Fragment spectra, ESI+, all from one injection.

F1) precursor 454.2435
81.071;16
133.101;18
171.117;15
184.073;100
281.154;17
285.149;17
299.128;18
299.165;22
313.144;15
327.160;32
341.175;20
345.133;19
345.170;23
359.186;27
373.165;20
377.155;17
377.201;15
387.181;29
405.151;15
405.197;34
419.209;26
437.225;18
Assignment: Losses from the precursor: H2O + NH3 to 419.209. By mass alone: 171.117 C13H15+, 133.101 C10H13+, 81.071 C6H9+. No confident formula. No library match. Retention time: 9.1 min.

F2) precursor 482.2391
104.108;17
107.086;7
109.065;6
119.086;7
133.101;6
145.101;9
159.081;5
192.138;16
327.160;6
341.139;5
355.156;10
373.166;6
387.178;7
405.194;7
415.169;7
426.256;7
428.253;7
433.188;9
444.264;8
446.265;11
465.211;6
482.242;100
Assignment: Composition C24H36NO9+; not identified further. A better scan would help confirm this. Estimated probability 0.98. Retention time: 9.1 min.
Peaks:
m/z 482.242 precursor
m/z 433.188 C23H29O8+
m/z 373.166 C21H25O6+
m/z 355.156 C21H23O5+
m/z 192.138 C12H18NO+
m/z 159.081 C11H11O+
m/z 145.101 C11H13+
m/z 133.101 C10H13+
m/z 119.086 C9H11+
m/z 109.065 C7H9O+
m/z 107.086 C8H11+

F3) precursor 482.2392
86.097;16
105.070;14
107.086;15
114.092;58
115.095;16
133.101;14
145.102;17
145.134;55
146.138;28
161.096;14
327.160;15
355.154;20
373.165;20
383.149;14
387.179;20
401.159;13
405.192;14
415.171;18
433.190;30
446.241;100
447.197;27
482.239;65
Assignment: Composition C24H36NO9+; not identified further. Estimated probability 0.99. Retention time: 8.9 min.
Peaks:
m/z 482.239 precursor
m/z 405.192 C22H29O7+
m/z 401.159 C22H25O7+
m/z 383.149 C22H23O6+
m/z 373.165 C21H25O6+
m/z 355.154 C21H23O5+
m/z 161.096 C11H13O+
m/z 145.102 C11H13+
m/z 133.101 C10H13+
m/z 107.086 C8H11+
m/z 105.070 C8H9+

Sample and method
Source given for the study: environmental samples
Mass spectrometer: Q Exactive
Preparation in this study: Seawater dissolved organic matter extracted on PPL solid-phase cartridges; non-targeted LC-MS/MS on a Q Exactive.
This injection: material: seawater dissolved organic matter, PPL extract; extract: PPL solid-phase extraction; setting: California Current Ecosystem, summer 2019
Data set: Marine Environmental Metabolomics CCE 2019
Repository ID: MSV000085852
